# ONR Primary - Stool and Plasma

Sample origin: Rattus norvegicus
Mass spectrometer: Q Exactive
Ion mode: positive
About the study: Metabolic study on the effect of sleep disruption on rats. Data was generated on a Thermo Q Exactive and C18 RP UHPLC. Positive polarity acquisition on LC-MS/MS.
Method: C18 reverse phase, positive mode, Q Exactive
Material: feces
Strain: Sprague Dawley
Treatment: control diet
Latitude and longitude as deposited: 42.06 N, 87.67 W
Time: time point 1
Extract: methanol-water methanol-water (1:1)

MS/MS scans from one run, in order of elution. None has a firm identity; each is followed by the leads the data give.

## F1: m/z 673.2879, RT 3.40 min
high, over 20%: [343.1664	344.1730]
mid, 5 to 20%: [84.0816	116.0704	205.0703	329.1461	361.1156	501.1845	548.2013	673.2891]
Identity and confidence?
By mass alone: 116.0704 C5H10NO2+, 84.0816 C5H10N+. No confident formula. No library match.

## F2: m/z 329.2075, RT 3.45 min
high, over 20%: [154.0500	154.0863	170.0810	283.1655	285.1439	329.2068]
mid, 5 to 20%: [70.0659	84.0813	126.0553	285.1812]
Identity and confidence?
Losses from the precursor: C2H6O to 283.1655. By mass alone: 154.0863 C8H12NO2+, 154.0500 C7H8NO3+, 126.0553 C6H8NO2+, 84.0813 C5H10N+, 70.0659 C4H8N+. Often a marker: 84.0813 (lysine or pipecolate immonium), 70.0659 (proline immonium); isomers are possible. No confident formula. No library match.

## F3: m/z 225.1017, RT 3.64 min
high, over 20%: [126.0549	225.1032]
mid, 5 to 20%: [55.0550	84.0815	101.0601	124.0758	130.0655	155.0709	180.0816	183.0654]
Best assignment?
Tentative composition C14H13N2O+. A better scan would help confirm this.

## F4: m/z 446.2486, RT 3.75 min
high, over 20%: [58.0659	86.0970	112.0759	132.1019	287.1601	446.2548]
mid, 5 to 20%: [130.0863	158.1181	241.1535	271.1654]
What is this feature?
Likely formula C20H35N3O8 ([M+H]+, ion C20H36N3O8+). Confidence 0.74.
Fragment ions: 446.2548 C20H36N3O8+ precursor; 287.1601 C13H23N2O5+; 271.1654 C13H23N2O4+; 158.1181 C8H16NO2+; 132.1019 C6H14NO2+; 130.0863 C6H12NO2+; 112.0759 C6H10NO+; 86.0970 C5H12N+; 58.0659 C3H8N+

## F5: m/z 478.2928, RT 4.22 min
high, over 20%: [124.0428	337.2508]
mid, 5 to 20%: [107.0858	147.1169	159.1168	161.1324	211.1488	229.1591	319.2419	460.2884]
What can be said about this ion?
By mass alone: 161.1324 C12H17+, 159.1168 C12H15+, 147.1169 C11H15+, 107.0858 C8H11+. No confident formula. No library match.

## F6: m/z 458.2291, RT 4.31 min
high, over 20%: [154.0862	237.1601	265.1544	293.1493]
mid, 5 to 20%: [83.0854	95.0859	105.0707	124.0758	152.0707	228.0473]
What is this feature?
By mass alone: 152.0707 C8H10NO2+, 124.0758 C7H10NO+, 105.0707 C8H9+, 95.0859 C7H11+, 83.0854 C6H11+. Formula candidates: C24H32N3O6+ 0.16. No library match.

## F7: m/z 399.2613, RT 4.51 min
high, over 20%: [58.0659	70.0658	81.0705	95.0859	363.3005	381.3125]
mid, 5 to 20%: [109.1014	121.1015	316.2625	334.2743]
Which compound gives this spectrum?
By mass alone: 121.1015 C9H13+, 109.1014 C8H13+, 95.0859 C7H11+, 81.0705 C6H9+, 70.0658 C4H8N+. Often a marker: 70.0658 (proline immonium); isomers are possible. No confident formula. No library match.

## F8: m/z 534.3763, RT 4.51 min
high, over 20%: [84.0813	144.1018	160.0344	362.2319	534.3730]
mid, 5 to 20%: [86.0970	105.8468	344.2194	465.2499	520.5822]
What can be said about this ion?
By mass alone: 86.0970 C5H12N+, 84.0813 C5H10N+. Often a marker: 84.0813 (lysine or pipecolate immonium); isomers are possible. Formula candidates: C29H53NNaO6+ 0.12. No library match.

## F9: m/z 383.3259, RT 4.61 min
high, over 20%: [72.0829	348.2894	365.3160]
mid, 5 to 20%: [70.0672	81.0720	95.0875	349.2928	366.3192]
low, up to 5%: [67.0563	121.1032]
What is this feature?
Tentative composition C22H43N2O3+. This ion alone may not settle the call. Confidence 0.58.
Fragment ions: 365.3160 C22H41N2O2+; 348.2894 C22H38NO2+

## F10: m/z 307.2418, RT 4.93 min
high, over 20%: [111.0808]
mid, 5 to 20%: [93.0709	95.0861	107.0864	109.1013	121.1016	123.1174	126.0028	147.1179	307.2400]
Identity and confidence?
Tentative composition C23H31+. May be an in-source fragment. Much of the strong signal is not assigned to this ion.

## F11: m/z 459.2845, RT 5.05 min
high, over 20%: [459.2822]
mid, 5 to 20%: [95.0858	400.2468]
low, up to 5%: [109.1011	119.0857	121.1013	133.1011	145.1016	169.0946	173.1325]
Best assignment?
By mass alone: 173.1325 C13H17+, 145.1016 C11H13+, 133.1011 C10H13+, 121.1013 C9H13+, 119.0857 C9H11+, 109.1011 C8H13+, 95.0858 C7H11+. No confident formula. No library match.

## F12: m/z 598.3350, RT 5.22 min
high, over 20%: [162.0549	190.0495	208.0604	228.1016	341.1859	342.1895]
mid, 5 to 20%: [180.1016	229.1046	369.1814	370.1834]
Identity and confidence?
No confident formula. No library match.

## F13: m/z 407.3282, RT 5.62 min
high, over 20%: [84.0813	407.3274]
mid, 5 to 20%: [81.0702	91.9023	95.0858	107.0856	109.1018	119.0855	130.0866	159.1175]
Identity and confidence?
By mass alone: 159.1175 C12H15+, 130.0866 C6H12NO2+, 119.0855 C9H11+, 109.1018 C8H13+, 107.0856 C8H11+, 95.0858 C7H11+, 84.0813 C5H10N+, 81.0702 C6H9+. Often a marker: 84.0813 (lysine or pipecolate immonium); isomers are possible. No confident formula. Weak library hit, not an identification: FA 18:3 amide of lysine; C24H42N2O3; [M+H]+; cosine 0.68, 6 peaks. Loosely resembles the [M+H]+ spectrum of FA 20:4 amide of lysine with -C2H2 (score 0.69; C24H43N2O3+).

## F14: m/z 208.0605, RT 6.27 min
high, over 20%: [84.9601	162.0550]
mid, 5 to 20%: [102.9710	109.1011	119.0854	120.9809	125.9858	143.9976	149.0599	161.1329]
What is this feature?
Likely formula C10H9NO4 ([M+H]+, ion C10H10NO4+). Confidence 0.83.
Fragment ions: 162.0550 C9H8NO2+; 149.0599 C9H9O2+

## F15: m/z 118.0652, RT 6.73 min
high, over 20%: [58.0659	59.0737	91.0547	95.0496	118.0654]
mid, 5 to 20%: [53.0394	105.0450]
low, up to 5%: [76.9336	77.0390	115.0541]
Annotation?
The ion is C8H8N+.

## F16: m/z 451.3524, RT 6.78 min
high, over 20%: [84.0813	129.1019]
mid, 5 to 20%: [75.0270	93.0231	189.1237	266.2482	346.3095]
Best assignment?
Likely formula C26H46N2O4 ([M+H]+, ion C26H47N2O4+). Confidence 0.78.
Fragment ions: 346.3095 C23H40NO+; 266.2482 C17H32NO+; 189.1237 C8H17N2O3+; 129.1019 C6H13N2O+; 84.0813 C5H10N+

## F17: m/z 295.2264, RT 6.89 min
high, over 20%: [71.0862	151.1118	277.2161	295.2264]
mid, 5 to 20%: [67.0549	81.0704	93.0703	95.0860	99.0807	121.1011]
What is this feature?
Likely formula C18H30O3 ([M+H]+, ion C18H31O3+). Class: Fatty Acyls. Confidence 0.97.
Fragment ions: 295.2264 C18H31O3+ precursor; 277.2161 C18H29O2+; 151.1118 C10H15O+; 121.1011 C9H13+; 99.0807 C6H11O+; 95.0860 C7H11+; 93.0703 C7H9+; 81.0704 C6H9+; 71.0862 C5H11+; 67.0549 C5H7+

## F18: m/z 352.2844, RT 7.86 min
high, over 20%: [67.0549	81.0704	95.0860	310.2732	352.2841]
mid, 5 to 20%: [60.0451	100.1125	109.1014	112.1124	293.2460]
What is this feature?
The ion is C21H38NO3+. Confidence 0.99.
Fragment ions: 352.2841 C21H38NO3+ precursor; 112.1124 C7H14N+; 109.1014 C8H13+; 100.1125 C6H14N+; 95.0860 C7H11+; 81.0704 C6H9+; 67.0549 C5H7+; 60.0451 C2H6NO+

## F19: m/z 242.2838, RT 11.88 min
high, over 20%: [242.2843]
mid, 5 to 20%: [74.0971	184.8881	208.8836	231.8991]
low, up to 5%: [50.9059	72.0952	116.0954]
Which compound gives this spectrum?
Reads as inorganic or metal-containing ion. Confidence 0.80.
